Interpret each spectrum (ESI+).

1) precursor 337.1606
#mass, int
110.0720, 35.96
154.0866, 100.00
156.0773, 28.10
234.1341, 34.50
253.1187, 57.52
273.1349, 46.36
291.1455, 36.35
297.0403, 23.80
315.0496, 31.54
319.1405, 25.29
Likely formula C13H24N2O8 ([M+H]+, ion C13H25N2O8+). Confidence 0.85. RT 4.1 min.
Peak assignments: 154.0866: C8H12NO2+; 234.1341: C10H20NO5+; 253.1187: C12H17N2O4+ (CH8O4 lost)

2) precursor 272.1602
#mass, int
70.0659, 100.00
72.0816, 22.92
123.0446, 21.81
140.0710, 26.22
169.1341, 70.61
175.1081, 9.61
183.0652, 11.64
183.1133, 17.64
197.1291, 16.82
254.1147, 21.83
Tentative composition C12H22N3O4+. This ion alone may not settle the call. Confidence 0.66. RT 4.0 min.
Peak assignments: 70.0659: C4H8N+; 72.0816: C4H10N+; 123.0446: C7H7O2+; 140.0710: C7H10NO2+; 169.1341: C9H17N2O+; 175.1081: C7H15N2O3+ (C5H7NO lost); 183.0652: C9H11O4+ (C3H11N3 lost); 183.1133: C9H15N2O2+ (C3H7NO2 lost); 197.1291: C10H17N2O2+ (C2H5NO2 lost)

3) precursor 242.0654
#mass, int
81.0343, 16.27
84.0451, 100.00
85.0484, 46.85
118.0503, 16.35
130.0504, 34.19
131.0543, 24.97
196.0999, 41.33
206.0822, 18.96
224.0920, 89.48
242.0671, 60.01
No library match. No formula scored well. Small ions: 130.0504 C5H8NO3+, 118.0503 C4H8NO3+, 84.0451 C4H6NO+, 81.0343 C5H5O+. Possible markers: 84.0451 (glutamate or glutamine fragment). RT 4.1 min.

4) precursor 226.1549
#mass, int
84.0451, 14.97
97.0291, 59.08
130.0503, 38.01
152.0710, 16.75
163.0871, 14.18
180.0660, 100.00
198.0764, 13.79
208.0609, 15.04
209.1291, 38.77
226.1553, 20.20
Tentative composition C11H20N3O2+. This ion alone may not settle the call. RT 4.0 min.

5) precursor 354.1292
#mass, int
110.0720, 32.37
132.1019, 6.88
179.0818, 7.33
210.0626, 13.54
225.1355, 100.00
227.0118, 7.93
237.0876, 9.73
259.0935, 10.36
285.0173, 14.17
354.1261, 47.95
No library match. No formula scored well. Small ions: 110.0720 C5H8N3+. Possible markers: 110.0720 (histidine immonium). RT 4.1 min.

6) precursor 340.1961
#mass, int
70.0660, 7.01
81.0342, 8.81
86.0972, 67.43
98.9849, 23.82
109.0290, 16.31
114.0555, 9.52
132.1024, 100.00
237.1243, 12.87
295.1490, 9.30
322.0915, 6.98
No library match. Tentative formulas, best first: C14H30NO8+, score 0.45. Small ions: 132.1024 C6H14NO2+, 114.0555 C5H8NO2+, 109.0290 C6H5O2+, 86.0972 C5H12N+, 81.0342 C5H5O+, 70.0660 C4H8N+. Possible markers: 86.0972 (leucine or isoleucine immonium). RT 4.0 min.

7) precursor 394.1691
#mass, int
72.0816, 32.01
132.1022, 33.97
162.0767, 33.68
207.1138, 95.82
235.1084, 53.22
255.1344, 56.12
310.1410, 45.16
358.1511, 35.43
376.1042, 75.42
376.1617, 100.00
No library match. No formula scored well. Small ions: 162.0767 C6H12NO4+, 132.1022 C6H14NO2+, 72.0816 C4H10N+. RT 4.1 min.

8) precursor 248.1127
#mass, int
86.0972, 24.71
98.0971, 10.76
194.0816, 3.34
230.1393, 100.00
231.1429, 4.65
Likely formula C10H17NO6 ([M+H]+, ion C10H18NO6+). Some main peaks are unassigned, so the spectrum may be mixed. RT 4.1 min.

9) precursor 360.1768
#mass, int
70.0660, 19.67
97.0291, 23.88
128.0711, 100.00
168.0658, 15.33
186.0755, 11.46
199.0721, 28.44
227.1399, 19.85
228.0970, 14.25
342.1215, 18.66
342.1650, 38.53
Tentative composition C15H26N3O7+. This ion alone may not settle the call. Confidence 0.79. RT 4.1 min.
Peak assignments: 70.0660: C4H8N+; 97.0291: C5H5O2+; 128.0711: C6H10NO2+; 168.0658: C8H10NO3+; 199.0721: C8H11N2O4+; 227.1399: C11H19N2O3+

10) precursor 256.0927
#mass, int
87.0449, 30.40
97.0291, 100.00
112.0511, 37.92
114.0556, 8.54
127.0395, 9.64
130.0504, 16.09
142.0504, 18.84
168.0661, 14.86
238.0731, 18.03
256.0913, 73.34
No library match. Tentative formulas, best first: C10H14N3O5+, score 0.69. Assuming C10H14N3O5+: peaks explained: 168.0661 C8H10NO3+, 142.0504 C6H8NO3+, 130.0504 C5H8NO3+, 127.0395 C6H7O3+, 112.0511 C4H6N3O+, 97.0291 C5H5O2+, 87.0449 C4H7O2+. RT 4.0 min.

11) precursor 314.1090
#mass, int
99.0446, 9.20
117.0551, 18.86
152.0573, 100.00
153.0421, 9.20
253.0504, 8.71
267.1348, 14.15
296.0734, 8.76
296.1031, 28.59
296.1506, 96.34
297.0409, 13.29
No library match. No formula scored well. Mass differences fit C6H10O5 to 152.0573. Small ions: 117.0551 C5H9O3+, 99.0446 C5H7O2+. RT 4.0 min.

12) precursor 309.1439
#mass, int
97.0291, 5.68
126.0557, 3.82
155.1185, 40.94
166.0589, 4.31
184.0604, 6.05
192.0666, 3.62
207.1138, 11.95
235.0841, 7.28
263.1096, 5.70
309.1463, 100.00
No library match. Tentative formulas, best first: C15H21N2O5+, score 0.49. Small ions: 155.1185 C8H15N2O+, 126.0557 C6H8NO2+, 97.0291 C5H5O2+. RT 4.0 min.

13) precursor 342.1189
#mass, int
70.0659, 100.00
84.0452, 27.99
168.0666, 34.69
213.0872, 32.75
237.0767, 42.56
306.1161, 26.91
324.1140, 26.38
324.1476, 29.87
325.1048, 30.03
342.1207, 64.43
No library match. Tentative formulas, best first: C15H20NO8+, score 0.12. Small ions: 168.0666 C8H10NO3+, 84.0452 C4H6NO+, 70.0659 C4H8N+. Possible markers: 84.0452 (glutamate or glutamine fragment), 70.0659 (proline immonium). RT 4.0 min.

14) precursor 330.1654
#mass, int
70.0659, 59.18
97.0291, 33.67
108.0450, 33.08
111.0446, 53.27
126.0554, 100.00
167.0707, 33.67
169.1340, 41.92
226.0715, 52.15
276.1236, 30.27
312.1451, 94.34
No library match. No formula scored well. Small ions: 169.1340 C9H17N2O+, 126.0554 C6H8NO2+, 111.0446 C6H7O2+, 108.0450 C6H6NO+, 97.0291 C5H5O2+, 70.0659 C4H8N+. Possible markers: 70.0659 (proline immonium). RT 4.1 min.

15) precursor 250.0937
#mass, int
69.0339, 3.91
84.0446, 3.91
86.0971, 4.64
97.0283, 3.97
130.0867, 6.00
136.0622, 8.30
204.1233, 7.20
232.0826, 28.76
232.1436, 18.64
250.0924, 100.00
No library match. No formula scored well. Small ions: 136.0622 C5H6N5+, 130.0867 C6H12NO2+, 86.0971 C5H12N+, 84.0446 C4H6NO+, 69.0339 C4H5O+. Possible markers: 136.0622 (protonated adenine), 86.0971 (leucine or isoleucine immonium). RT 4.1 min.

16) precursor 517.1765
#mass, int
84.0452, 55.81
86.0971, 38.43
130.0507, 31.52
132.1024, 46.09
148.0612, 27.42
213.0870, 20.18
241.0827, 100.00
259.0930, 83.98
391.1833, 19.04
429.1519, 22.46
Tentative composition C20H29N4O12+. Confidence 0.80. RT 4.1 min.
Peak assignments: 84.0452: C4H6NO+; 86.0971: C5H12N+; 130.0507: C5H8NO3+; 132.1024: C6H14NO2+; 148.0612: C5H10NO4+; 213.0870: C9H13N2O4+; 241.0827: C10H13N2O5+; 259.0930: C10H15N2O6+; 429.1519: C18H25N2O10+ (C2H4N2O2 lost)

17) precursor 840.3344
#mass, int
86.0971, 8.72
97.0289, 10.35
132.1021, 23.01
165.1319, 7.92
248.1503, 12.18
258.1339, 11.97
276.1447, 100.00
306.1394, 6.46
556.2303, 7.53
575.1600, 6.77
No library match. No formula scored well. Small ions: 132.1021 C6H14NO2+, 97.0289 C5H5O2+, 86.0971 C5H12N+. RT 4.1 min.

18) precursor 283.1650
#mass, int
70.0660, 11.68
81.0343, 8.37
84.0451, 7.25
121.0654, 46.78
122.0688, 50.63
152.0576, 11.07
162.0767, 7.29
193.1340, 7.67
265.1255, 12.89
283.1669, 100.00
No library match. Tentative formulas, best first: C14H23N2O4+, score 0.82. The first would be C14H22N2O4 as [M+H]+. Assuming C14H23N2O4+: fragments: 193.1340 C11H17N2O+, 162.0767 C6H12NO4+, 121.0654 C8H9O+, 84.0451 C4H6NO+, 81.0343 C5H5O+, 70.0660 C4H8N+. RT 4.1 min.

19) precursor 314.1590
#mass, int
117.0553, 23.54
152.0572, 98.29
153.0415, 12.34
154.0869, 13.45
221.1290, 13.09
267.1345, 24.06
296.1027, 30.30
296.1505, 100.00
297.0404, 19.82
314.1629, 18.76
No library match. No formula scored well. Mass differences fit H2O to 296.1505. Small ions: 154.0869 C8H12NO2+, 117.0553 C5H9O3+. RT 4.0 min.

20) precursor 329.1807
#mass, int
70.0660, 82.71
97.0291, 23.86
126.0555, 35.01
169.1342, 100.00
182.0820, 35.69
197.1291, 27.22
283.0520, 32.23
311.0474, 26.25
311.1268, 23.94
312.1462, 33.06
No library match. No formula scored well. Small ions: 169.1342 C9H17N2O+, 126.0555 C6H8NO2+, 97.0291 C5H5O2+, 70.0660 C4H8N+. Possible markers: 70.0660 (proline immonium). RT 4.1 min.

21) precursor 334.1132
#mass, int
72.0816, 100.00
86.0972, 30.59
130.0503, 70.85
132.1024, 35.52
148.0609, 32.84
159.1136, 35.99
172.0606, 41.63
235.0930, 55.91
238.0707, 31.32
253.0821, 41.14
Tentative composition C13H20NO9+. Confidence 0.51. RT 4.1 min.
Peak assignments: 72.0816: C4H10N+; 86.0972: C5H12N+; 130.0503: C5H8NO3+; 132.1024: C6H14NO2+; 148.0609: C5H10NO4+; 172.0606: C7H10NO4+

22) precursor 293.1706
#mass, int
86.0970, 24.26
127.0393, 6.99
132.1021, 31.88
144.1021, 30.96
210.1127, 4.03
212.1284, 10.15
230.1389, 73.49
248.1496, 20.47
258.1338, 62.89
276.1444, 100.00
Composition C12H25N2O6+; not identified further. Class: Carboxylic acids and derivatives. Confidence 0.99. RT 4.1 min.
Peak assignments: 86.0970: C5H12N+; 127.0393: C6H7O3+; 132.1021: C6H14NO2+; 144.1021: C7H14NO2+; 210.1127: C11H16NO3+ (CH9NO3 lost); 212.1284: C11H18NO3+ (CH7NO3 lost); 230.1389: C11H20NO4+ (CH5NO2 lost); 248.1496: C11H22NO5+ (CH3NO lost)

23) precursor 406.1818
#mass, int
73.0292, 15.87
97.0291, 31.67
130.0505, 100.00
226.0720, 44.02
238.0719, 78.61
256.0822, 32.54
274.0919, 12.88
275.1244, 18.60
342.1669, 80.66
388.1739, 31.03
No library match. No formula scored well. Mass differences fit H2O to 388.1739, CH2O2 + H2O to 342.1669. Small ions: 130.0505 C5H8NO3+, 97.0291 C5H5O2+, 73.0292 C3H5O2+. RT 4.1 min.

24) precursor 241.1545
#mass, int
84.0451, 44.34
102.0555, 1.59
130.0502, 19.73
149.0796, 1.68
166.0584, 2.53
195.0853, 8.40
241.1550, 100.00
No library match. No formula scored well. Small ions: 130.0502 C5H8NO3+, 84.0451 C4H6NO+. Possible markers: 84.0451 (glutamate or glutamine fragment). RT 4.0 min.

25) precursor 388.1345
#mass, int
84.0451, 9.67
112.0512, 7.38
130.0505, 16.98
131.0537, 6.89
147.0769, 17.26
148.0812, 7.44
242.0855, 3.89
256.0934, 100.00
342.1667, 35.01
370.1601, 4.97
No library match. No formula scored well. Mass differences fit C5H8O4 to 256.0934. Small ions: 147.0769 C5H11N2O3+, 130.0505 C5H8NO3+, 112.0512 C4H6N3O+, 84.0451 C4H6NO+. RT 4.0 min.

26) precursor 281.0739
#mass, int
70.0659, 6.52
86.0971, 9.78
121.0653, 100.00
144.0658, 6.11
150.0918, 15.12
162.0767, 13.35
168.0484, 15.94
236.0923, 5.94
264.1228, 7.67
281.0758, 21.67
Tentative composition C10H14N2NaO6+. This ion alone may not settle the call. Confidence 0.72. RT 4.1 min.
Peak assignments: 70.0659: C4H8N+; 86.0971: C5H12N+; 121.0653: C8H9O+; 144.0658: C6H10NO3+; 150.0918: C9H12NO+; 162.0767: C6H12NO4+; 281.0758: precursor

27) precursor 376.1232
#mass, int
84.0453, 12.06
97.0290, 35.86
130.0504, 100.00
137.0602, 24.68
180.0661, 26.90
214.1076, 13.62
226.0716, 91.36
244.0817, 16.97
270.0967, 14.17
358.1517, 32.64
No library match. No formula scored well. Mass differences fit C5H8O4 to 244.0817. Small ions: 130.0504 C5H8NO3+, 97.0290 C5H5O2+, 84.0453 C4H6NO+. RT 4.0 min.

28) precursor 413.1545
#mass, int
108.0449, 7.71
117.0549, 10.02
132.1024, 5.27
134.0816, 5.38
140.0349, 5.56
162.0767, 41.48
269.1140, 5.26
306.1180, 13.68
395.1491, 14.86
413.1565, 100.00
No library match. No formula scored well. Small ions: 162.0767 C6H12NO4+, 140.0349 C6H6NO3+, 134.0816 C5H12NO3+, 132.1024 C6H14NO2+, 117.0549 C5H9O3+, 108.0449 C6H6NO+. RT 4.1 min.

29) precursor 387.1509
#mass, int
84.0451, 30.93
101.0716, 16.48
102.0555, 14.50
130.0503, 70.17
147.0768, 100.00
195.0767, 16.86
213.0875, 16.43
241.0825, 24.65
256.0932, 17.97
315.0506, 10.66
Composition C15H23N4O8+; not identified further. Confidence 0.99. RT 4.0 min.
Peak assignments: 84.0451: C4H6NO+; 101.0716: C4H9N2O+; 102.0555: C4H8NO2+; 130.0503: C5H8NO3+; 147.0768: C5H11N2O3+; 195.0767: C9H11N2O3+; 213.0875: C9H13N2O4+; 241.0825: C10H13N2O5+; 256.0932: C10H14N3O5+
Ranked candidates: Glu-Glu-Gln, NC(=O)CCC(NC(=O)C(CCC(=O)O)NC(=O)C(N)CCC(=O)O)C(=O)O as [M+H-H2O]+ 0.20; NC(=O)CCC(NC(=O)C(CCC(=O)O)NC(=O)C1CCC(=O)N1)C(=O)O as [M+H]+ (in silico) 0.09; not listed 0.71

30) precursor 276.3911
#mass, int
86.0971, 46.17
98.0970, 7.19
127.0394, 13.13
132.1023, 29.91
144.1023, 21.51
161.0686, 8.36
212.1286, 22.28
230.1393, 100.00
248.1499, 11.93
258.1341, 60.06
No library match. No formula scored well. RT 4.1 min.

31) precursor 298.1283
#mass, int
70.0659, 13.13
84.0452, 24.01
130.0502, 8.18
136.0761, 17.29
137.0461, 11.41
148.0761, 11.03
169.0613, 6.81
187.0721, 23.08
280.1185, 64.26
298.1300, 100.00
Tentative composition C14H20NO6+. Confidence 0.90. RT 4.1 min.
Peak assignments: 70.0659: C4H8N+; 84.0452: C4H6NO+; 130.0502: C5H8NO3+; 136.0761: C8H10NO+; 148.0761: C9H10NO+; 280.1185: C14H18NO5+ (H2O lost); 298.1300: precursor
Ranked candidates for C14H19NO6 [M+H]+: COc1ccc(C=NC2C(O)OC(CO)C(O)C2O)cc1 0.38; Cc1cccc(C=NC2C(O)OC(CO)C(O)C2O)c1O 0.06; not listed 0.56

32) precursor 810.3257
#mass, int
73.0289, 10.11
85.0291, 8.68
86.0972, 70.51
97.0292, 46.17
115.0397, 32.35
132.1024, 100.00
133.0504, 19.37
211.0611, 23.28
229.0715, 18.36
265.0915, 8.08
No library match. No formula scored well. Small ions: 133.0504 C5H9O4+, 132.1024 C6H14NO2+, 115.0397 C5H7O3+, 97.0292 C5H5O2+, 86.0972 C5H12N+, 85.0291 C4H5O2+, 73.0289 C3H5O2+. Possible markers: 86.0972 (leucine or isoleucine immonium). RT 4.0 min.

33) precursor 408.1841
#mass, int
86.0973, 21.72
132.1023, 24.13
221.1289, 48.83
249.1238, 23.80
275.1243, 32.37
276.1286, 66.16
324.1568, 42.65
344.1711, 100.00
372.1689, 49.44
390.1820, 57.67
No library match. No formula scored well. Small ions: 132.1023 C6H14NO2+, 86.0973 C5H12N+. Possible markers: 86.0973 (leucine or isoleucine immonium). RT 4.0 min.

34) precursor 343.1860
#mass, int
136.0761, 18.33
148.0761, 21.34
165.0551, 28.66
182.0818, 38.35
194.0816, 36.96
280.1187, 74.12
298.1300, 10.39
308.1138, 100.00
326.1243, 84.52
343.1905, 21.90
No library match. No formula scored well. Mass differences fit C2H7N to 298.1300. Small ions: 136.0761 C8H10NO+. Possible markers: 136.0761 (tyrosine immonium). RT 4.1 min.

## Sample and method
Source given for the study: cereal vinegar sediment (food)
Acquired on: Q Exactive HF-X
Extract: 80% methanol
Material: cereal vinegar sediment
Method: positive mode, HSS T3, Q Exactive HF-X
Data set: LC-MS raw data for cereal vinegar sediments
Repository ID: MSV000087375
